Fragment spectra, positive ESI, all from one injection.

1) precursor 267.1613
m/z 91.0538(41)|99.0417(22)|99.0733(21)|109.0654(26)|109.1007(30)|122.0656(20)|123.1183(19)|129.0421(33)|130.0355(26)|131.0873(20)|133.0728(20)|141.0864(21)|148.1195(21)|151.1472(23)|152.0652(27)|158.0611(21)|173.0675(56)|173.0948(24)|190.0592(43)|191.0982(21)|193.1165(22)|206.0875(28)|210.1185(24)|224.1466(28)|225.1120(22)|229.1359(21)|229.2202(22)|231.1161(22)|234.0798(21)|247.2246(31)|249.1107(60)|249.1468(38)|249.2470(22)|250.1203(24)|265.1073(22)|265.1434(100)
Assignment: Tentative composition C15H23O4+. A better scan would help confirm this. Retention 2.8 min.

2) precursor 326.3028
m/z 97.1003(5) C7H13+|101.0601(4)|103.0747(4)|109.1006(8) C8H13+|111.0823(10)|111.1201(4)|112.1178(4)|125.0933(3)|135.1124(4)|137.1333(3)|145.1215(7) C8H17O2+|153.1234(4)|163.1479(4) C12H19+|165.1602(4)|165.1781(4)|173.1523(3)|177.1596(4)|186.8766(4)|195.1747(3)|201.1843(7) C12H25O2+|209.1972(4)|213.2162(4)|221.1000(3)|229.2178(6)|241.9160(4)|249.0962(3)|265.2516(6) C18H33O+|267.2657(16) C18H35O+|268.2702(14)|285.2770(100) C18H37O2+|286.2812(13)|287.2904(4)|303.2863(42)|304.2901(7)|317.3268(4)|326.3047(4) C20H40NO2+ precursor
Assignment: Tentative composition C20H40NO2+. A better scan would help confirm this. Retention 1.2 min.
Ranked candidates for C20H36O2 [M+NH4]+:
0.19 Sclareol, C=CC(C)(O)CCC1C(C)(O)CCC2C(C)(C)CCCC21C
0.81 something else

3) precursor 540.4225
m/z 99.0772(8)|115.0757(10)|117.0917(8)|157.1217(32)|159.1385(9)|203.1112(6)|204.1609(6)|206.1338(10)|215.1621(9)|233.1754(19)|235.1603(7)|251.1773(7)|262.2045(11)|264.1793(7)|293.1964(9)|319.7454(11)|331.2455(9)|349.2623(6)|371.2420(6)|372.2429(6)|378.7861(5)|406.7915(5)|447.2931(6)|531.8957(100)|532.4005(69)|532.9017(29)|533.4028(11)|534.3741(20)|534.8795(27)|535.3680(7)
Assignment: Tentative composition C29H59NNaO6+. Another ion of the same compound would help confirm this. Much of the strong signal is not assigned to this ion. Retention 8.0 min.

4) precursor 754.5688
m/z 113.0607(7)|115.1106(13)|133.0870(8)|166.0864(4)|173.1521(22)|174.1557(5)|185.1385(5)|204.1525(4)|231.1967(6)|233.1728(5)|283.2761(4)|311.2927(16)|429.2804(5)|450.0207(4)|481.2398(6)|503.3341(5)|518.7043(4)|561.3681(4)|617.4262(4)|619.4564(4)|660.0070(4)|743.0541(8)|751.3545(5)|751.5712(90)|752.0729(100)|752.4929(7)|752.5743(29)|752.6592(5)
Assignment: Tentative composition C39H80NO12+. Another ion of the same compound would help confirm this. Retention 7.0 min.

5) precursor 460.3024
m/z 136.1219(4)|165.1703(4)|173.1051(5)|177.1149(4)|178.1187(4)|189.0981(4)|195.1230(7) C8H19O5+|196.1291(4)|213.2190(4) C14H29O+|257.2459(11) C16H33O2+|261.8827(5)|291.2253(5)|304.2504(4)|363.3094(100) C20H43O5+|364.3078(20) C19H42NO5+|365.3258(6)|367.1754(4)|369.1530(2)|374.1709(3)|380.3373(12)|381.3358(6)|440.4182(4)|458.3376(3)
Assignment: Tentative composition C20H47NO8P+. Another ion of the same compound would help confirm this. Retention 6.3 min.

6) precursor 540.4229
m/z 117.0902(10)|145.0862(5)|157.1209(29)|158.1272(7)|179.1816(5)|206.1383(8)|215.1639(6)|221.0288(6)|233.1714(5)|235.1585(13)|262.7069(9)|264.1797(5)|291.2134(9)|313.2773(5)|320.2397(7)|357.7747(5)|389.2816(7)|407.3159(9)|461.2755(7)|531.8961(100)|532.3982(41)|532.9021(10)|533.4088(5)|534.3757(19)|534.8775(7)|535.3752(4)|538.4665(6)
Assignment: Tentative composition C29H59NNaO6+. Another ion of the same compound would help confirm this. Much of the strong signal is not assigned to this ion. Retention 8.0 min.

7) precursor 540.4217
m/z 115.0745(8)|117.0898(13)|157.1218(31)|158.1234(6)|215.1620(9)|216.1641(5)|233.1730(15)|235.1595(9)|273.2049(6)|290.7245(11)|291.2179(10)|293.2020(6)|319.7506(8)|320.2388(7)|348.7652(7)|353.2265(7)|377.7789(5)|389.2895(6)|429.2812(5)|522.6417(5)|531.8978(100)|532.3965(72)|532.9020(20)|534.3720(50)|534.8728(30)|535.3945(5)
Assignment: Tentative composition C29H59NNaO6+. Another ion of the same compound would help confirm this. Much of the strong signal is not assigned to this ion. Retention 8.0 min.

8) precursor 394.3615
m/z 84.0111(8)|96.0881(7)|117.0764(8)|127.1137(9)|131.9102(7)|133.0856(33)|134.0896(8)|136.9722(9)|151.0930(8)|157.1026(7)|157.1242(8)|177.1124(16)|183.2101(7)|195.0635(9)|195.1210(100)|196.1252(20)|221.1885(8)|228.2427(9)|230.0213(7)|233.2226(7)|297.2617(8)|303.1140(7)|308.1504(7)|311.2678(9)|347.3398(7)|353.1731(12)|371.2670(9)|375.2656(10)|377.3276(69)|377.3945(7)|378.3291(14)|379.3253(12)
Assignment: Tentative composition C23H49NNaO2+. Another ion of the same compound would help confirm this. Retention 6.8 min.

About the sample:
Sample origin: Homo sapiens
Instrument: maXis
Material: skin swab
Data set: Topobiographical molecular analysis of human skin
